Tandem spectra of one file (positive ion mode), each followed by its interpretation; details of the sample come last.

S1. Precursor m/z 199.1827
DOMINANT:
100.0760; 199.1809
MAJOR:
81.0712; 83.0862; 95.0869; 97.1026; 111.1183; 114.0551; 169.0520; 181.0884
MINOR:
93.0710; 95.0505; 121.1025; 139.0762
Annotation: Small ions: 100.0760 C5H10NO+, 83.0862 C6H11+. No formula scored well. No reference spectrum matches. RT = 25 s

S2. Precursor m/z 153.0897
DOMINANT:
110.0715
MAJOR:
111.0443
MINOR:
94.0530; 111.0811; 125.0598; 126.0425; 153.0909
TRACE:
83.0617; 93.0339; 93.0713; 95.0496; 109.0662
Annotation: Ion C9H13O2+, likely [M+H]+ of C9H12O2; structure open. RT = 28 s

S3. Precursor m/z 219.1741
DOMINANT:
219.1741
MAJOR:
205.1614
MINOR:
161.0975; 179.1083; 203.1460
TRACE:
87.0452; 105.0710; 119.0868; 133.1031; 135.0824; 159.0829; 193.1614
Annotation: Ion formula probably C15H23O+. RT = 29 s

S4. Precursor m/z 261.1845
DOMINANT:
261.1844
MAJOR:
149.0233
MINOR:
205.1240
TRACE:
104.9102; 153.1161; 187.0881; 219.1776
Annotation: Ion formula probably C17H25O2+. This spectrum alone may not be enough to confirm it. RT = 30 s

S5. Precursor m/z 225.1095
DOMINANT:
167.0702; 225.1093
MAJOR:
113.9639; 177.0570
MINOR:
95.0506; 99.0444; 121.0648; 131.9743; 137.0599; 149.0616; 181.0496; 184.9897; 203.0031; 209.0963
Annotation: Ion formula probably C10H18NaO4+. A better scan would help confirm this. RT = 32 s

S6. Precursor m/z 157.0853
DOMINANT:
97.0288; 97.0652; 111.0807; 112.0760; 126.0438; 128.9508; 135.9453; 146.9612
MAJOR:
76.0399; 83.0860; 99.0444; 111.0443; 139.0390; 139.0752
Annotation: Neutral losses: H2O to 139.0752, CH2O2 to 111.0807, C2H6O to 111.0443, C2H4O2 to 97.0652. Ion C8H13O3+, likely [M+H]+ of C8H12O3; structure open. Some main peaks are unassigned, so the spectrum may be mixed. RT = 32 s

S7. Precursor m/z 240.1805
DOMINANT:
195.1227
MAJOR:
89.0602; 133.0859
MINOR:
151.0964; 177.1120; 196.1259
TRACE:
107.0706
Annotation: Neutral losses: C2H7N to 195.1227. Main product ions: 195.1227 C8H19O5+, 177.1120 C8H17O4+, 151.0964 C6H15O4+, 89.0602 C4H9O2+. [M+NH4]+ of C10H22O5, probably 3,6,9,12-Tetraoxatetradecan-1-ol, CCOCCOCCOCCOCCO. Estimated probability 0.73. RT = 33 s.
Possible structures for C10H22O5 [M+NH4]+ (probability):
3,6,9,12-Tetraoxatetradecan-1-ol, CCOCCOCCOCCOCCO: 0.73
none of these: 0.27

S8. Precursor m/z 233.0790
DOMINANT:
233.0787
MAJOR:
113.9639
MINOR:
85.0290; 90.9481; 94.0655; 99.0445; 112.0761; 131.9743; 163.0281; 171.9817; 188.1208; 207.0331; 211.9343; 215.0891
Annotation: Small ions: 112.0761 C6H10NO+, 99.0445 C5H7O2+, 94.0655 C6H8N+, 85.0290 C4H5O2+. No formula scored well. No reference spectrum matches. RT = 33 s

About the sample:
Listed for the study as a whole: Homo sapiens, environmental samples
Acquired on: Orbitrap (Q-Exactive)
Preparation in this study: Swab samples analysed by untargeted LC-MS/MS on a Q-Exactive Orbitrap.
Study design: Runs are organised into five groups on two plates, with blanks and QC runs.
Run details: material: swab
Repository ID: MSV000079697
